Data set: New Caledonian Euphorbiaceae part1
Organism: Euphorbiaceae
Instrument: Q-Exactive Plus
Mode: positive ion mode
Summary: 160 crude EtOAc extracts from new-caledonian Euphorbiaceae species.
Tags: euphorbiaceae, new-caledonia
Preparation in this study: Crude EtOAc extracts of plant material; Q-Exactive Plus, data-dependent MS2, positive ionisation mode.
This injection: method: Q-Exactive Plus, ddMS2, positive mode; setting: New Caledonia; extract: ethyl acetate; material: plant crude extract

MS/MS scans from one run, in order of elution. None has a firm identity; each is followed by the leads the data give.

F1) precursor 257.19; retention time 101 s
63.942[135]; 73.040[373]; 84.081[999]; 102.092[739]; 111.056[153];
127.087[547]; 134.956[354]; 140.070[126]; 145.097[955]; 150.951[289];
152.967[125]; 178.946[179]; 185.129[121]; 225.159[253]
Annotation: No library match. No formula scored well.

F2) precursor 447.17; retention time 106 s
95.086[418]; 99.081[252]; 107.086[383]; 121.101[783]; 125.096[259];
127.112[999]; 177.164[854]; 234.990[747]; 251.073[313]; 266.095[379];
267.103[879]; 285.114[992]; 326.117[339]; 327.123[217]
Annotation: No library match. No formula scored well. Low-mass fragments fit 107.086 C8H11+, 99.081 C6H11O+, 95.086 C7H11+.

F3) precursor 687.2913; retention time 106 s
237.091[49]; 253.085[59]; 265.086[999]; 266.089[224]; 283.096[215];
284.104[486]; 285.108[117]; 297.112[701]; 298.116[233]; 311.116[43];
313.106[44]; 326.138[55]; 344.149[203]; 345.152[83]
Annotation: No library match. No formula scored well.

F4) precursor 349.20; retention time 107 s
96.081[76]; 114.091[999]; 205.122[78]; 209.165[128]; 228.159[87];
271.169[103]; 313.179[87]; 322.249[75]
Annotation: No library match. No formula scored well. Low-mass fragments fit 114.091 C6H12NO+, 96.081 C6H10N+.

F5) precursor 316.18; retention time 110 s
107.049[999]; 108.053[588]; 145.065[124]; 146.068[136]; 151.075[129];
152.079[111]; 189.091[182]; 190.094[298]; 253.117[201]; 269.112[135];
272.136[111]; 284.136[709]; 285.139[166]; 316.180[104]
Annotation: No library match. No formula scored well. Low-mass fragments fit 107.049 C7H7O+.

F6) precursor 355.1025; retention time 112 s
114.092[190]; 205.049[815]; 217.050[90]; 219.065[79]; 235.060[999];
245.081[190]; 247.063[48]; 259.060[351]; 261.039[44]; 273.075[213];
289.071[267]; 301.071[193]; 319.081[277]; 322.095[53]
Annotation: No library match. No formula scored well. Low-mass fragments fit 114.092 C6H12NO+.

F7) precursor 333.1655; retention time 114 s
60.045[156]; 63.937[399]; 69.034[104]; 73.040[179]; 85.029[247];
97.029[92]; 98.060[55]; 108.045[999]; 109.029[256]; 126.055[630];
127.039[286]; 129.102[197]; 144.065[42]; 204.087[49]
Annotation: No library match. No formula scored well. Low-mass fragments fit 109.029 C6H5O2+, 108.045 C6H6NO+, 98.060 C5H8NO+, 97.029 C5H5O2+, 85.029 C4H5O2+, 73.040 C2H5N2O+, 69.034 C4H5O+, 60.045 C2H6NO+.

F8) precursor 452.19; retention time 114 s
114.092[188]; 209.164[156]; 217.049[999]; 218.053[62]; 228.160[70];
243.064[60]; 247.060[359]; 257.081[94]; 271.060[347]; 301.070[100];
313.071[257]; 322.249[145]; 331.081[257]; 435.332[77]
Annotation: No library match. No formula scored well. Low-mass fragments fit 114.092 C6H12NO+.
